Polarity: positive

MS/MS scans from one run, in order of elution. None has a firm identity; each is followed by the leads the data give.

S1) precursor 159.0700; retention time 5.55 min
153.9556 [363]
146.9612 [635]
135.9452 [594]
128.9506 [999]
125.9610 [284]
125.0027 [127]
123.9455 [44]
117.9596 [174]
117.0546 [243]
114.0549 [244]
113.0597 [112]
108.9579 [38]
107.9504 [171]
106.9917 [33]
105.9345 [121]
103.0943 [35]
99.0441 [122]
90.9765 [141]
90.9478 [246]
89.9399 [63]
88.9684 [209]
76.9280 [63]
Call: No confident match or formula.

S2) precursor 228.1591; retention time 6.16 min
210.1486 [270] = C12H20NO2+ (H2O lost)
193.1216 [62] = C12H17O2+ (H2O + NH3 lost)
182.1537 [779] = C11H20NO+ (CH2O2 lost)
175.1111 [43] = C12H15O+ (2 H2O + NH3 lost)
165.1272 [616] = C11H17O+ (CH5NO2 lost)
147.1166 [999] = C11H15+ (CH7NO3 lost)
126.0912 [51] = C7H12NO+
123.1166 [354] = C9H15+
121.1010 [216] = C9H13+
119.0854 [155] = C9H11+
114.0911 [56] = C6H12NO+
109.0646 [42] = C7H9O+
107.0854 [134] = C8H11+
105.0698 [185] = C8H9+
100.0755 [70] = C5H10NO+
97.0649 [48] = C6H9O+
95.0855 [81] = C7H11+
93.0697 [54] = C7H9+
91.0542 [82] = C7H7+
84.0807 [42] = C5H10N+
83.0854 [52] = C6H11+
81.0699 [383] = C6H9+
Call: Tentatively the lipid FA 12:2;O2 amide (C12H21NO3, [M+H]+). Estimated probability 0.51.

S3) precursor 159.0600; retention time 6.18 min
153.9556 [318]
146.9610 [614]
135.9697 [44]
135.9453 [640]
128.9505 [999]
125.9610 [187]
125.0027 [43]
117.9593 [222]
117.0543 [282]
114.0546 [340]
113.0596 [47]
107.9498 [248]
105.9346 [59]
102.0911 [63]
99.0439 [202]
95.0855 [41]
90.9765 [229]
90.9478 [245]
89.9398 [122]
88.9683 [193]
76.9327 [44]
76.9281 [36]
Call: Unknown.

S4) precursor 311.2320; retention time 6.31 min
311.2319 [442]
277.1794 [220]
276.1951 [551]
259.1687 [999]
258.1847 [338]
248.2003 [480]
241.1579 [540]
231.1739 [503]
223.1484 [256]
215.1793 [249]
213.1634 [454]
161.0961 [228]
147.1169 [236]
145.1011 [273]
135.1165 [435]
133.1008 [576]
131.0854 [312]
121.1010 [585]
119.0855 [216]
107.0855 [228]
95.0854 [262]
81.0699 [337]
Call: Losses from the precursor: H2O + NH3 to 276.1951. Tentative formulas, best first: C17H31N2O3+ (78% of fragment height). If C17H31N2O3+: fragments: 276.1951 C17H26NO2+, 258.1847 C17H24NO+, 248.2003 C16H26NO+, 231.1739 C16H23O+, 215.1793 C16H23+, 213.1634 C16H21+, 161.0961 C11H13O+, 147.1169 C11H15+, 145.1011 C11H13+, 135.1165 C10H15+, 133.1008 C10H13+, 131.0854 C10H11+, 121.1010 C9H13+, 119.0855 C9H11+, 107.0855 C8H11+, 95.0854 C7H11+, 81.0699 C6H9+.

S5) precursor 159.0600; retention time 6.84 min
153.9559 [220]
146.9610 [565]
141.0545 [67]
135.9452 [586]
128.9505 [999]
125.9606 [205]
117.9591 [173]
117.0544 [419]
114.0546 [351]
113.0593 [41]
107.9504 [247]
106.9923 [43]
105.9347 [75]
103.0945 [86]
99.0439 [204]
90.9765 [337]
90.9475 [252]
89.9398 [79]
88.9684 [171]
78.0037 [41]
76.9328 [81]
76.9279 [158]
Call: Unknown.

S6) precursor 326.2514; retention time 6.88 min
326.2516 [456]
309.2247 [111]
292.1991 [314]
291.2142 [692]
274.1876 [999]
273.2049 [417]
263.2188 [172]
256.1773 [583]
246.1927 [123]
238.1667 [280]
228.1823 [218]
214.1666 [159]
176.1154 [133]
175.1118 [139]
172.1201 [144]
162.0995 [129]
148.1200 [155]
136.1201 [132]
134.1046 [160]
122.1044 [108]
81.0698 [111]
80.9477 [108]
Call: Losses from the precursor: NH3 to 309.2247, H2O + NH3 to 291.2142.

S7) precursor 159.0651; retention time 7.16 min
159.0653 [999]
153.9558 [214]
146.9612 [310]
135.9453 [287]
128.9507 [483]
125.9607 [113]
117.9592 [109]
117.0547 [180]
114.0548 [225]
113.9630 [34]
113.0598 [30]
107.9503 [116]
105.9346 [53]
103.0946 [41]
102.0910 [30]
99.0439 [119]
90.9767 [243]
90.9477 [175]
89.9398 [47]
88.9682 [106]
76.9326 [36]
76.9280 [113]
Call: Ion formula probably C7H11O4+. The call may need more than this one scan. Some main peaks are unassigned, so the spectrum may be mixed.

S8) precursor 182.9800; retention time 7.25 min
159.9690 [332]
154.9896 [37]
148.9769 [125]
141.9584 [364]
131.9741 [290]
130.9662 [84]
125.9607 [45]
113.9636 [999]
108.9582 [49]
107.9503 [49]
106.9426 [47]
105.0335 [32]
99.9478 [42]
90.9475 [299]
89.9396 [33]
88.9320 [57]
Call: Likely inorganic or metal-containing ion. Estimated probability 0.80.

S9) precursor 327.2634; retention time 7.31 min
327.2637 [348] = C18H35N2O3+ precursor
310.2371 [222] = C18H32NO3+ (NH3 lost)
293.2098 [78]
292.2265 [506] = C18H30NO2+ (H2O + NH3 lost)
275.1998 [999]
274.2159 [250] = C18H28NO+ (2 H2O + NH3 lost)
257.1893 [245]
239.1792 [129]
173.1323 [174] = C13H17+
163.1117 [107] = C11H15O+
159.1165 [212] = C12H15+
147.1166 [120] = C11H15+
145.1012 [124] = C11H13+
135.0804 [92] = C9H11O+
133.1009 [85] = C10H13+
131.0853 [93] = C10H11+
119.0853 [83] = C9H11+
109.1009 [81] = C8H13+
107.0853 [78] = C8H11+
95.0854 [117] = C7H11+
93.0696 [96] = C7H9+
81.0699 [115] = C6H9+
Call: Ion formula probably C18H35N2O3+. Estimated probability 0.65.

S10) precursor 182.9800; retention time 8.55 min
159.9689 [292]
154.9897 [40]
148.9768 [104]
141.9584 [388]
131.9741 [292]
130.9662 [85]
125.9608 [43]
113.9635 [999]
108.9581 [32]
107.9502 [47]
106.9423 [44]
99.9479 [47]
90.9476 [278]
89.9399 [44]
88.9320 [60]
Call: Likely inorganic or metal-containing ion. Estimated probability 0.80.

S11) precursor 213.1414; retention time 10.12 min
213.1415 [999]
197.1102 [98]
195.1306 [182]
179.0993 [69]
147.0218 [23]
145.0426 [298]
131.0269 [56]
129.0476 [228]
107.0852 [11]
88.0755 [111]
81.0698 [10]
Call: Losses from the precursor: H2O to 195.1306.

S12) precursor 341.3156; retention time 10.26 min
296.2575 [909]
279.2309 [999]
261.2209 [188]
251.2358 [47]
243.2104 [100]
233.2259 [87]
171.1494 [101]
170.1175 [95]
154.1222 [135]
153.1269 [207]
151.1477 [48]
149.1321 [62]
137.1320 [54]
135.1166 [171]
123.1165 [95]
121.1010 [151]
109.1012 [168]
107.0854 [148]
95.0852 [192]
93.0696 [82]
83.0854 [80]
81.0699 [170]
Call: Losses from the precursor: C2H7N to 296.2575. Tentative formulas, best first: C20H41N2O2+ (79% of fragment height).

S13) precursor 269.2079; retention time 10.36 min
269.2095 [999] = C14H30NaO3+ precursor
251.1995 [39]
228.2690 [394]
215.1793 [41]
205.1949 [167]
149.1321 [65] = C11H17+
138.9745 [29]
135.1165 [175] = C10H15+
133.1010 [42]
123.1167 [54] = C9H15+
121.1010 [311] = C9H13+
109.1010 [60] = C8H13+
107.0854 [36] = C8H11+
95.0856 [108] = C7H11+
93.0699 [245] = C7H9+
83.0854 [48] = C6H11+
81.0698 [170] = C6H9+
79.0541 [36] = C6H7+
Call: Likely formula C14H30O3 ([M+Na]+, ion C14H30NaO3+). This ion alone may not settle the call. Estimated probability 0.79.

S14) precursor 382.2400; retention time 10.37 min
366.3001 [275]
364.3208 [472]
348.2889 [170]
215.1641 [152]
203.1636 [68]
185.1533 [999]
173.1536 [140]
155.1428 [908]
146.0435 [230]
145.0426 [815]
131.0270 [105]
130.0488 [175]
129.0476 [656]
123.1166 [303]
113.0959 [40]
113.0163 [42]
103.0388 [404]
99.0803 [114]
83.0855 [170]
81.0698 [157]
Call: No confident match or formula.

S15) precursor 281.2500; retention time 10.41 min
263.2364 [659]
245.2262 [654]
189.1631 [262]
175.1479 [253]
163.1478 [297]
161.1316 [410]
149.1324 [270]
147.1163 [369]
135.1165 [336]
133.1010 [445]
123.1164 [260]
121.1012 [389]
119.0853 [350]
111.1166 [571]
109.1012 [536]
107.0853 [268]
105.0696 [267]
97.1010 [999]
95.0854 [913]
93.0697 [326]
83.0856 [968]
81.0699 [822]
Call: No confident match or formula.

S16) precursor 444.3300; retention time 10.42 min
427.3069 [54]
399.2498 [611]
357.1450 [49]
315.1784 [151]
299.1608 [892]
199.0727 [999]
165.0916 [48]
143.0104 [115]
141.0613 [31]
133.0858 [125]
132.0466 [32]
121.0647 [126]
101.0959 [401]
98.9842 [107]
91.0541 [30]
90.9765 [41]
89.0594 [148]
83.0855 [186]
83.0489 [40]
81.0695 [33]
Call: Likely formula C24H42O6 ([M+NH4]+, ion C24H46NO6+). Some main peaks are unassigned, so the spectrum may be mixed.

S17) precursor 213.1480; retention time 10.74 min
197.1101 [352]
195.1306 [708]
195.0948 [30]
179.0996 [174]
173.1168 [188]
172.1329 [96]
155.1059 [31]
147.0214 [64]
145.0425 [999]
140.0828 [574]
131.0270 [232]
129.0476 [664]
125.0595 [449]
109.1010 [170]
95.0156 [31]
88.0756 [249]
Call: No annotation.

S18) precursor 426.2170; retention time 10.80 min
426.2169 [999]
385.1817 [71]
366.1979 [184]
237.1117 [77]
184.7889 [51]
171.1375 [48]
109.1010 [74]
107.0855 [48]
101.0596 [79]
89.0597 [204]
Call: Likely formula C20H34O8 ([M+Na]+, ion C20H34NaO8+). What was isolated is the M+1 isotope of that ion. Estimated probability 0.70.

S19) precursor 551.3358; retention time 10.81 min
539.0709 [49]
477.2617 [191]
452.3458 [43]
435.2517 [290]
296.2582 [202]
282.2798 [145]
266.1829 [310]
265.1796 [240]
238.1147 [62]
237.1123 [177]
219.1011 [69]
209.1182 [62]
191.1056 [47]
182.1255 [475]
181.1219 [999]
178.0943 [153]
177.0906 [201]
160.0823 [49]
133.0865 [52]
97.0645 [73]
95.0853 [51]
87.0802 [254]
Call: Not annotated.

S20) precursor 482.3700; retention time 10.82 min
465.3820 [196]
315.2900 [30]
283.1743 [228] = C12H27O7+
227.2002 [514] = C14H27O2+
177.1261 [47]
177.1119 [195] = C8H17O4+
137.0959 [47] = C9H13O+
133.0855 [583] = C6H13O3+
111.1169 [45] = C8H15+
103.0756 [50] = C5H11O2+
103.0389 [188] = C4H7O3+
95.0853 [34]
89.0596 [999] = C4H9O2+
87.0437 [102] = C4H7O2+
85.1012 [403] = C6H13+
Call: Likely formula C24H48O8 ([M+NH4]+, ion C24H52NO8+). Estimated probability 0.80.
Chance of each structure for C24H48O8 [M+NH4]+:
  3,6,9,12,15,18-Hexaoxatriacontanoic acid, CCCCCCCCCCCCOCCOCCOCCOCCOCCOCC(=O)O (24%)
  something else (76%)

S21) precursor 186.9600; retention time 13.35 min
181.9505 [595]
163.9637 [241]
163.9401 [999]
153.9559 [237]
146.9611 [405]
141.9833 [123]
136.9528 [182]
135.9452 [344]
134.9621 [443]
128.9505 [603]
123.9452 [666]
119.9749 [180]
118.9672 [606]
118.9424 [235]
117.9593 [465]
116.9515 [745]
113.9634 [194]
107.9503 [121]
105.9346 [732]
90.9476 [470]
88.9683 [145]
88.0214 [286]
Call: Likely inorganic or metal-containing ion. Estimated probability 0.80.
